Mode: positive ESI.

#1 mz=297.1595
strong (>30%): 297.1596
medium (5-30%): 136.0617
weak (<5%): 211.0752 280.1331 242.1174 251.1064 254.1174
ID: Not annotated. RT = 69 s

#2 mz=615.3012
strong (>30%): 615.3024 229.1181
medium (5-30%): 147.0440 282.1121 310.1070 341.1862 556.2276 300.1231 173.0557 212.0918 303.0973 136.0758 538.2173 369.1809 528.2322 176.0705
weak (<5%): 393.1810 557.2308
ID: Tentative composition C31H43N4O9+. Estimated probability 0.88. RT = 134 s.
Peak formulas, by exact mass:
m/z 615.3024 C31H43N4O9+ precursor
m/z 556.2276 C28H34N3O9+ (loss of C3H9N)
m/z 538.2173 C28H32N3O8+ (loss of C3H11NO)
m/z 528.2322 C27H34N3O8+ (loss of C4H9NO)
m/z 393.1810 C23H25N2O4+
m/z 369.1809 C21H25N2O4+
m/z 341.1862 C20H25N2O3+
m/z 310.1070 C18H16NO4+
m/z 303.0973 C15H15N2O5+
m/z 300.1231 C17H18NO4+
m/z 282.1121 C17H16NO3+
m/z 229.1181 C10H17N2O4+
m/z 212.0918 C10H14NO4+
m/z 176.0705 C10H10NO2+
m/z 173.0557 C6H9N2O4+
m/z 147.0440 C9H7O2+
m/z 136.0758 C8H10NO+

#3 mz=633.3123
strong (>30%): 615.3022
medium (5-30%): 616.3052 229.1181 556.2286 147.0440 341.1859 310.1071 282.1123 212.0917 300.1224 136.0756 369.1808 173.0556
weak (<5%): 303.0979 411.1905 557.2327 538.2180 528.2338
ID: Tentative composition C31H45N4O10+. Estimated probability 0.70. RT = 134 s.
Peak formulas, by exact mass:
m/z 615.3022 C31H43N4O9+ (loss of H2O)
m/z 556.2286 C28H34N3O9+ (loss of C3H11NO)
m/z 411.1905 C23H27N2O5+
m/z 369.1808 C21H25N2O4+
m/z 341.1859 C20H25N2O3+
m/z 310.1071 C18H16NO4+
m/z 303.0979 C15H15N2O5+
m/z 300.1224 C17H18NO4+
m/z 282.1123 C17H16NO3+
m/z 229.1181 C10H17N2O4+
m/z 212.0917 C10H14NO4+
m/z 173.0556 C6H9N2O4+
m/z 147.0440 C9H7O2+
m/z 136.0756 C8H10NO+

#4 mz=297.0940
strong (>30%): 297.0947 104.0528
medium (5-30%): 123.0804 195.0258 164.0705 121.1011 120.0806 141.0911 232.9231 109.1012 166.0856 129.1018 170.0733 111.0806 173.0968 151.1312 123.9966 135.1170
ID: By mass alone: 141.0911 C8H13O2+, 120.0806 C8H10N+, 111.0806 C7H11O+, 109.1012 C8H13+. Commonly read as 120.0806 (phenylalanine immonium), though other structures fit. RT = 140 s

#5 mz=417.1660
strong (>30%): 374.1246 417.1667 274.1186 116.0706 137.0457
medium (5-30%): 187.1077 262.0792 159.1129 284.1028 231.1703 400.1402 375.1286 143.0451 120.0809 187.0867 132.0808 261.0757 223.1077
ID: Tentative composition C22H21N6O3+. Estimated probability 0.56. RT = 153 s.
Peak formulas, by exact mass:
m/z 417.1667 C22H21N6O3+ precursor
m/z 400.1402 C22H18N5O3+ (loss of NH3)
m/z 374.1246 C20H16N5O3+ (loss of C2H5N)
m/z 284.1028 C15H14N3O3+
m/z 274.1186 C14H16N3O3+
m/z 261.0757 C15H9N4O+
m/z 223.1077 C11H15N2O3+
m/z 187.0867 C11H11N2O+
m/z 143.0451 C5H7N2O3+
m/z 137.0457 C5H5N4O+
m/z 132.0808 C9H10N+
m/z 120.0809 C8H10N+
m/z 116.0706 C5H10NO2+

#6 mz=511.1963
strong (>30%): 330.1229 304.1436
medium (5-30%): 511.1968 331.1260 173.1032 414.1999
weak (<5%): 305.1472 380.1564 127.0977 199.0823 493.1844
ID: Unassigned. RT = 158 s

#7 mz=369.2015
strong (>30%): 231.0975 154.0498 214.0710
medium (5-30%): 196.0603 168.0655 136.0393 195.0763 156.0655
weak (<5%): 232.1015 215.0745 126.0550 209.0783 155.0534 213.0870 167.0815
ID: Formula candidates: C18H29N2O6+ (score 0.35, explains 86%). RT = 163 s

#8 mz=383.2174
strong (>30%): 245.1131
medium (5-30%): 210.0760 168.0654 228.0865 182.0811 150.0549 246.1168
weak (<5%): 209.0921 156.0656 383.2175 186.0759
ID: Tentative composition C19H31N2O6+. Estimated probability 0.51. RT = 164 s.
Peak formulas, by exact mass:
m/z 383.2175 C19H31N2O6+ precursor
m/z 245.1131 C10H17N2O5+
m/z 228.0865 C10H14NO5+
m/z 210.0760 C10H12NO4+
m/z 182.0811 C9H12NO3+
m/z 168.0654 C8H10NO3+
m/z 150.0549 C8H8NO2+

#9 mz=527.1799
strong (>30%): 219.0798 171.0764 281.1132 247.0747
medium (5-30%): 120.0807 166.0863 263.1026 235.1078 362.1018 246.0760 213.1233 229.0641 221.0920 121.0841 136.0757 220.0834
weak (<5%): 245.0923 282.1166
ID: Ion C22H31N4O9S+, likely [M+H]+ of C22H30N4O9S; structure open. Class: Polypeptides. Estimated probability 0.84. RT = 164 s.
Peak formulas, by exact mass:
m/z 281.1132 C13H17N2O5+
m/z 263.1026 C13H15N2O4+
m/z 235.1078 C12H15N2O3+
m/z 221.0920 C11H13N2O3+
m/z 213.1233 C10H17N2O3+
m/z 171.0764 C7H11N2O3+
m/z 166.0863 C9H12NO2+
m/z 136.0757 C8H10NO+
m/z 120.0807 C8H10N+
Ranked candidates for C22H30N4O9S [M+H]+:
CSCCC(NC(=O)C(N)CC(=O)O)C(=O)NC(CC(=O)O)C(=O)NC(Cc1ccccc1)C(=O)O (in silico), p=0.08
CSCCC(N)C(=O)NC(CC(=O)O)C(=O)NC(CC(=O)O)C(=O)NC(Cc1ccccc1)C(=O)O (in silico), p=0.06
other, p=0.86

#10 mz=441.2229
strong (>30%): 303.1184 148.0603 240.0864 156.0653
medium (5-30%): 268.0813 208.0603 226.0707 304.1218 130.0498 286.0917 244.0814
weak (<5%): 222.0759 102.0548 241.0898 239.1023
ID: Tentative composition C21H33N2O8+. Estimated probability 0.64. RT = 167 s.
Peak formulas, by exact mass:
m/z 303.1184 C12H19N2O7+
m/z 286.0917 C12H16NO7+
m/z 268.0813 C12H14NO6+
m/z 244.0814 C10H14NO6+
m/z 240.0864 C11H14NO5+
m/z 226.0707 C10H12NO5+
m/z 208.0603 C10H10NO4+
m/z 156.0653 C7H10NO3+
m/z 148.0603 C5H10NO4+
m/z 130.0498 C5H8NO3+

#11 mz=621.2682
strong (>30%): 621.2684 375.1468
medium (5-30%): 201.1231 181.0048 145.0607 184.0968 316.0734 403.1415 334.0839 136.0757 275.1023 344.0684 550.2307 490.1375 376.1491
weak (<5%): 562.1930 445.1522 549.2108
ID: By mass alone: 145.0607 C5H9N2O3+, 136.0757 C8H10NO+. Commonly read as 136.0757 (tyrosine immonium), though other structures fit. RT = 168 s

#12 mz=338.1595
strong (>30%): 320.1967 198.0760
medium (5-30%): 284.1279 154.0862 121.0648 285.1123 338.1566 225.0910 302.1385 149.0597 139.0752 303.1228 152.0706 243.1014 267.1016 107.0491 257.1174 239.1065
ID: The ion is C17H24NO6+. Estimated probability 1.00. RT = 169 s.
Peak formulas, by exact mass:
m/z 338.1566 C17H24NO6+ precursor
m/z 303.1228 C17H19O5+ (loss of H2O + NH3)
m/z 302.1385 C17H20NO4+ (loss of 2 H2O)
m/z 285.1123 C17H17O4+ (loss of 2 H2O + NH3)
m/z 284.1279 C17H18NO3+ (loss of 3 H2O)
m/z 267.1016 C17H15O3+ (loss of H9NO3)
m/z 257.1174 C16H17O3+ (loss of CH7NO3)
m/z 243.1014 C15H15O3+ (loss of C2H9NO3)
m/z 239.1065 C16H15O2+ (loss of CH9NO4)
m/z 225.0910 C15H13O2+
m/z 198.0760 C9H12NO4+
m/z 154.0862 C8H12NO2+
m/z 152.0706 C8H10NO2+
m/z 149.0597 C9H9O2+
m/z 139.0752 C8H11O2+
m/z 121.0648 C8H9O+
m/z 107.0491 C7H7O+

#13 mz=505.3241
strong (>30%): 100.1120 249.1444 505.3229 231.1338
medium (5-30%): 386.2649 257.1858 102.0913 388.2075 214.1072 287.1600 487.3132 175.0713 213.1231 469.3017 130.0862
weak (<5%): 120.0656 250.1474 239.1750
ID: Formula candidates: C26H46N2NaO6+ (score 0.21, explains 97%). By mass alone: 100.1120 C6H14N+. RT = 174 s

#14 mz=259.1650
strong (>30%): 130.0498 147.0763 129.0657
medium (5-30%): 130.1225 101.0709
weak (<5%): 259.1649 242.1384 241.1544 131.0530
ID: Tentatively 4-methylhexanoylglutamine, CCC(C)CCC(=O)NC(CCC(N)=O)C(=O)O or a related isomer (C12H22N2O4, [M+H]+). Class: Carboxylic acids and derivatives. Estimated probability 0.52. RT = 174 s.
Peak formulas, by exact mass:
m/z 259.1649 C12H23N2O4+ precursor
m/z 147.0763 C5H11N2O3+
m/z 130.1225 C7H16NO+
m/z 130.0498 C5H8NO3+
m/z 129.0657 C5H9N2O2+
m/z 101.0709 C4H9N2O+
Ranked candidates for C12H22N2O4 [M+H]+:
Gln-C7:0, CCCCCCC(=O)NC(CCC(N)=O)C(=O)O, p=0.30
4-methylhexanoylglutamine, CCC(C)CCC(=O)NC(CCC(N)=O)C(=O)O, p=0.14
CC(C)CCCC(=O)NC(CCC(N)=O)C(=O)O (in silico), p=0.04
other, p=0.52

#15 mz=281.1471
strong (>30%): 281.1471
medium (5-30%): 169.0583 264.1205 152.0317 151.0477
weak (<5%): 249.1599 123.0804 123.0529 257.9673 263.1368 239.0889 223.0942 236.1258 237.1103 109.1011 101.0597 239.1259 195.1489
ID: [M+Na]+ of C12H22N2O4; probably Gln-C7:0, CCCCCCC(=O)NC(CCC(N)=O)C(=O)O or a near isomer. Class: Carboxylic acids and derivatives. Estimated probability 0.89. RT = 175 s.
Peak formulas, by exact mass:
m/z 281.1471 C12H22N2NaO4+ precursor
m/z 264.1205 C12H19NNaO4+ (loss of NH3)
m/z 263.1368 C12H20N2NaO3+ (loss of H2O)
m/z 239.1259 C11H20NaO4+ (loss of CH2N2)
m/z 237.1103 C11H18NaO4+ (loss of CH4N2)
m/z 236.1258 C11H19NNaO3+ (loss of CH3NO)
m/z 223.0942 C10H16NaO4+ (loss of C2H6N2)
m/z 169.0583 C5H10N2NaO3+
m/z 152.0317 C5H7NNaO3+
m/z 151.0477 C5H8N2NaO2+
m/z 123.0529 C4H8N2NaO+
m/z 109.1011 C8H13+
m/z 101.0597 C5H9O2+
Ranked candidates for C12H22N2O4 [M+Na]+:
Gln-C7:0, CCCCCCC(=O)NC(CCC(N)=O)C(=O)O, p=0.36
other, p=0.64

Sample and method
Organism or sample type: Streptomyces sp.
Instrument: Q Exactive
Medium: ISP-2 agar
Material: culture extract
Extract: methanol
Time: 14 days
Method: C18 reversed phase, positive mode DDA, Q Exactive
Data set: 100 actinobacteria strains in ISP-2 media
